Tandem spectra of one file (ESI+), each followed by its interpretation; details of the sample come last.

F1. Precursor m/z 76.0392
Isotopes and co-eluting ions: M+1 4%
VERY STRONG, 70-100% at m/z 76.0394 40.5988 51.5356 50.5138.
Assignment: Tentative composition C2H6NO2+. A better scan would help confirm this. Much of the strong signal is not assigned to this ion. It comes off at 7.5 min. CE 50.

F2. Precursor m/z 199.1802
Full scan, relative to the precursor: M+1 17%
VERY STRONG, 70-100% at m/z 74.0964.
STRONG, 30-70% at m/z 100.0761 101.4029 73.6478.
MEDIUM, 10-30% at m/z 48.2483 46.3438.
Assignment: C11H23N2O+; most likely C11H22N2O as [M+H]+. No structure assigned. Class: Organic carbonic acids and derivatives. It comes off at 7.5 min. CE 50.
Peak assignments: m/z 74.0964 C4H12N+; m/z 100.0761 C5H10NO+ (loss of C6H13N)
Structure candidates for C11H22N2O [M+H]+, most likely first: 3-cyclohexyl-1,1-diethylurea, CCN(CC)C(=O)NC1CCCCC1 (22%); not listed (78%)

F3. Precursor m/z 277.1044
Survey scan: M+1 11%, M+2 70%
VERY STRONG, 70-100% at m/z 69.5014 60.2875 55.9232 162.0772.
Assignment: Tentative composition C10H22KO6+. Another ion of the same compound would help confirm this. Much of the strong signal is not assigned to this ion. It comes off at 7.5 min. CE 50.

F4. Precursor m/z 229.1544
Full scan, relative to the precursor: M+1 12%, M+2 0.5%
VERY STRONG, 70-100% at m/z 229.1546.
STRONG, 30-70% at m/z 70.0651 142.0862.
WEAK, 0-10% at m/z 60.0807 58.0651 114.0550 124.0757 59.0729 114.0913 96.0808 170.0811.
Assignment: [M]+ of C11H21N2O3; best candidate, uncertain: Tmap, CC(C(=O)N1CCCC1C(=O)[O-])[N+](C)(C)C. Class: Carboxylic acids and derivatives. It comes off at 7.5 min. CE 50.
Peak assignments: m/z 58.0651 C3H8N+; m/z 60.0807 C3H10N+; m/z 70.0651 C4H8N+; m/z 96.0808 C6H10N+; m/z 114.0550 C5H8NO2+; m/z 114.0913 C6H12NO+; m/z 124.0757 C7H10NO+; m/z 142.0862 C7H12NO2+ (loss of C4H9NO); m/z 170.0811 C8H12NO3+ (loss of C3H9N); m/z 229.1546 precursor
Structure candidates for C11H20N2O3 [M]+, most likely first: Tmap, CC(C(=O)N1CCCC1C(=O)[O-])[N+](C)(C)C (70%); not listed (30%)

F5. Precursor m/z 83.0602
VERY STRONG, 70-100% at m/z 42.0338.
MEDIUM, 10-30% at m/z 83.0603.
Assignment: Composition C4H7N2+; not identified further. A better scan would help confirm this. It comes off at 7.5 min. CE 50.
Peak assignments: m/z 42.0338 C2H4N+ (loss of C2H3N); m/z 83.0603 precursor

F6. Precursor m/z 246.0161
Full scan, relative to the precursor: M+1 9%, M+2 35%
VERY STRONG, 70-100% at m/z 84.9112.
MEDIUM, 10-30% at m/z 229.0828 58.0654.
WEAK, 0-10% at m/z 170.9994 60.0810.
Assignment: Unknown. It comes off at 7.5 min. CE 50.

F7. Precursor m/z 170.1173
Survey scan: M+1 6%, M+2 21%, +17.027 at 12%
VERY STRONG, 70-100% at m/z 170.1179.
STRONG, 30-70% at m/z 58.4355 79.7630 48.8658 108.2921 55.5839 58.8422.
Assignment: Tentative composition C9H16NO2+. A better scan would help confirm this. Much of the strong signal is not assigned to this ion. It comes off at 7.5 min. CE 50.

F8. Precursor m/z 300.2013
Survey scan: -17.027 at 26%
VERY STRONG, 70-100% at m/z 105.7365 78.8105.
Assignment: Tentative composition C12H30NO7+. Another ion of the same compound would help confirm this. Much of the strong signal is not assigned to this ion. It comes off at 7.5 min. CE 50.

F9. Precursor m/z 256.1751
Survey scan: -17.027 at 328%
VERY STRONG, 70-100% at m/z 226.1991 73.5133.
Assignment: Tentative composition C10H26NO6+. Another ion of the same compound would help confirm this. Much of the strong signal is not assigned to this ion. It comes off at 7.5 min. CE 50.

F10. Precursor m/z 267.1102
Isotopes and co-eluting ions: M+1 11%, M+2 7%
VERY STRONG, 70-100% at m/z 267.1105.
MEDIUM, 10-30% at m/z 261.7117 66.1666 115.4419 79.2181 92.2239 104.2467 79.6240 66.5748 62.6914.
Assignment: Composition C11H20KN2O3+; not identified further. Another ion of the same compound would help confirm this. Much of the strong signal is not assigned to this ion. It comes off at 7.5 min. CE 50.

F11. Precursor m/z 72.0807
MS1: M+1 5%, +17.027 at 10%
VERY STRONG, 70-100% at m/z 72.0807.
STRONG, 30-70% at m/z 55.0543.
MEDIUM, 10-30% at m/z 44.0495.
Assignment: C4H10N+; most likely C4H9N as [M+H]+. No structure assigned. It comes off at 7.5 min. CE 50.
Peak assignments: m/z 44.0495 C2H6N+ (loss of C2H4); m/z 55.0543 C4H7+ (loss of NH3); m/z 72.0807 precursor
Structure candidates for C4H9N [M+H]+, most likely first: Pyrrolidine, C1CCNC1 (18%); butan-1-imine, CCCC=N (3%); not listed (79%)

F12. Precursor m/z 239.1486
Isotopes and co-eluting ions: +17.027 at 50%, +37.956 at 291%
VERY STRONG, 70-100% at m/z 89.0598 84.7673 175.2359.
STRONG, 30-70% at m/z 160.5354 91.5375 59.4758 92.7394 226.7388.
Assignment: Composition C10H23O6+; not identified further. A better scan would help confirm this. Much of the strong signal is not assigned to this ion. It comes off at 7.5 min. CE 50.

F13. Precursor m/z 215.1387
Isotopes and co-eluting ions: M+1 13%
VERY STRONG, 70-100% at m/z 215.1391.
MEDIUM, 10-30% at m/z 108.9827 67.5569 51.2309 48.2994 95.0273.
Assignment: Tentative composition C10H19N2O3+. A better scan would help confirm this. Much of the strong signal is not assigned to this ion. It comes off at 7.5 min. CE 50.

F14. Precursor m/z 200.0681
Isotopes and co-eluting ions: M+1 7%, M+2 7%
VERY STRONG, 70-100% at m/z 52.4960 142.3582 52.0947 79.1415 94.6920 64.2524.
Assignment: Composition C7H15KNO3+; not identified further. Another ion of the same compound would help confirm this. Much of the strong signal is not assigned to this ion. It comes off at 7.5 min. CE 50.

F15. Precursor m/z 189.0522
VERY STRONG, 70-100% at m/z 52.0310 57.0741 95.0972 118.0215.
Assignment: Tentative composition C6H14KO4+. Another ion of the same compound would help confirm this. Much of the strong signal is not assigned to this ion. It comes off at 7.5 min. CE 50.

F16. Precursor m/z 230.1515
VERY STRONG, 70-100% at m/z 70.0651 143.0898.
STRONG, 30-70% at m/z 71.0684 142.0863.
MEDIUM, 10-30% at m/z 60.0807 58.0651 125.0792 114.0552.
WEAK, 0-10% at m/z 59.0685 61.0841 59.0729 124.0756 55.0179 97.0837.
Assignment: By mass alone: 142.0863 C7H12NO2+, 114.0552 C5H8NO2+, 70.0651 C4H8N+, 60.0807 C3H10N+, 58.0651 C3H8N+. Often a marker: 70.0651 (proline immonium); isomers are possible. The spectrum may be mixed. It comes off at 7.5 min. CE 50.

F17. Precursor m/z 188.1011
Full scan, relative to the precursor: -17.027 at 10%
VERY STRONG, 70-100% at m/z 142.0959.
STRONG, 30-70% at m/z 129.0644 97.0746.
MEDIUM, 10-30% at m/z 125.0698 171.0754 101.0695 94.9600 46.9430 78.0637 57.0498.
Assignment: Losses from the precursor: NH3 to 171.0754, CH2O2 to 142.0959. It comes off at 7.5 min. CE 50.

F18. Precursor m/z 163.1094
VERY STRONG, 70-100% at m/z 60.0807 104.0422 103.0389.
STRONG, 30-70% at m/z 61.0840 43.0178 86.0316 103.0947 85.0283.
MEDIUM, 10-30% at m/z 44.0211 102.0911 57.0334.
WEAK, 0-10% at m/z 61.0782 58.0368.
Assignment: By mass alone: 103.0389 C4H7O3+, 102.0911 C5H12NO+, 60.0807 C3H10N+, 57.0334 C3H5O+, 43.0178 C2H3O+. The spectrum may be mixed. It comes off at 7.5 min. CE 50.

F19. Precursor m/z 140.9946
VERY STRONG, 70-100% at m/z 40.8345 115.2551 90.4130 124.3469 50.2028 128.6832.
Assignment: Composition C4H6KO3+; not identified further. Another ion of the same compound would help confirm this. Much of the strong signal is not assigned to this ion. It comes off at 7.5 min. CE 50.

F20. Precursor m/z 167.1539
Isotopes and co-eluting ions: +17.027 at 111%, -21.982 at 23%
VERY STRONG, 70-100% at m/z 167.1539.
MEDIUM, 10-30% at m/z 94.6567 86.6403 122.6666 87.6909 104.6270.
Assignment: Tentative composition C10H19N2+. Another ion of the same compound would help confirm this. It comes off at 7.5 min. CE 50.

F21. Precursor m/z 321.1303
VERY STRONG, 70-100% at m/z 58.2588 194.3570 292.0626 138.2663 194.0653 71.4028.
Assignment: Tentative composition C12H26KO7+. Another ion of the same compound would help confirm this. Much of the strong signal is not assigned to this ion. It comes off at 7.5 min. CE 50.

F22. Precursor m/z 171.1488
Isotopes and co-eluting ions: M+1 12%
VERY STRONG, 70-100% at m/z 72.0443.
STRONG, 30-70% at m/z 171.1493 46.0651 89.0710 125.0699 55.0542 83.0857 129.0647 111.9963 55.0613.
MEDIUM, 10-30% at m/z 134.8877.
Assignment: [M+H]+ of C9H18N2O, probably 3-Cyclohexyl-1,1-dimethylurea, CN(C)C(=O)NC1CCCCC1. Class: Organic carbonic acids and derivatives. It comes off at 7.5 min. CE 50.
Peak assignments: m/z 46.0651 C2H8N+; m/z 55.0542 C4H7+; m/z 72.0443 C3H6NO+ (loss of C6H13N); m/z 83.0857 C6H11+ (loss of C3H8N2O); m/z 89.0710 C3H9N2O+ (loss of C6H10); m/z 171.1493 precursor
Structure candidates for C9H18N2O [M+H]+, most likely first: 3-Cyclohexyl-1,1-dimethylurea, CN(C)C(=O)NC1CCCCC1 (87%); not listed (13%)

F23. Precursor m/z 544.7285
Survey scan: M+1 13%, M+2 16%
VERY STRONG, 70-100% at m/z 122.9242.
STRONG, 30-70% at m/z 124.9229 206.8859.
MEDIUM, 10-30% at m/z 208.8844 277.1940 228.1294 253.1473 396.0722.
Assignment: Reads as inorganic or metal-containing ion. It comes off at 7.5 min. CE 50.

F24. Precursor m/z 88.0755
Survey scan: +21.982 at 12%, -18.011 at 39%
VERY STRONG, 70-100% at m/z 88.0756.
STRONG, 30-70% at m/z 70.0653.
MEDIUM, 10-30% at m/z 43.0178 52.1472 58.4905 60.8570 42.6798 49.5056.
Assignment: C4H10NO+; most likely C4H9NO as [M+H]+. No structure assigned. It comes off at 7.5 min. CE 50.
Peak assignments: m/z 43.0178 C2H3O+ (loss of C2H7N); m/z 70.0653 C4H8N+ (loss of H2O); m/z 88.0756 precursor
Structure candidates for C4H9NO [M+H]+, most likely first: Dimethylacetamide, CC(=O)N(C)C (24%); 3-aminobutan-2-one, CC(=O)C(C)N (7%); pyrrolidin-3-ol, OC1CCNC1 (4%); 2-(1-Aziridinyl)ethanol, OCCN1CC1 (3%); not listed (62%)

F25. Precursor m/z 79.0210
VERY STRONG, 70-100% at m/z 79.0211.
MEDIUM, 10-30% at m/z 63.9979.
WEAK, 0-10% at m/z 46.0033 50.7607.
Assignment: [M+H]+ of C2H6OS, probably Dimethyl sulfoxide, C[S+](C)[O-]. Class: Sulfoxides. A better scan would help confirm this. It comes off at 7.5 min. CE 50.
Structure candidates for C2H6OS [M+H]+, most likely first: Dimethyl sulfoxide, C[S+](C)[O-] (83%); 2-Mercaptoethanol, OCCS (3%); not listed (14%)

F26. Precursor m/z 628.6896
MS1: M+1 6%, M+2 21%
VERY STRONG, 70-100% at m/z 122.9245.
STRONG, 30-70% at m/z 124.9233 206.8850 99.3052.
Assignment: Reads as inorganic or metal-containing ion. It comes off at 7.6 min. CE 50.

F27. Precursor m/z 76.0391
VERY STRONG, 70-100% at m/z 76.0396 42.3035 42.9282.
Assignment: Tentative composition C2H6NO2+. A better scan would help confirm this. Much of the strong signal is not assigned to this ion. It comes off at 7.6 min. CE 50.

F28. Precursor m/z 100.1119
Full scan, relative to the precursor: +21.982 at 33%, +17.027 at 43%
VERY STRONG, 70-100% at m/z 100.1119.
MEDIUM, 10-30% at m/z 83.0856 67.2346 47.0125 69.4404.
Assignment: Composition C6H14N+; not identified further. A better scan would help confirm this. It comes off at 7.6 min. CE 50.

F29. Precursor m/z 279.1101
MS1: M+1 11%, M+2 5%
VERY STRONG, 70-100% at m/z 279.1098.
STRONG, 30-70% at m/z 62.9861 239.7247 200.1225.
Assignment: Composition C12H20KN2O3+; not identified further. Another ion of the same compound would help confirm this. Much of the strong signal is not assigned to this ion. It comes off at 7.6 min. CE 50.

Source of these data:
Instrument: Thermo Orbitrap Exploris 240
Run type: pooled QC
Sample: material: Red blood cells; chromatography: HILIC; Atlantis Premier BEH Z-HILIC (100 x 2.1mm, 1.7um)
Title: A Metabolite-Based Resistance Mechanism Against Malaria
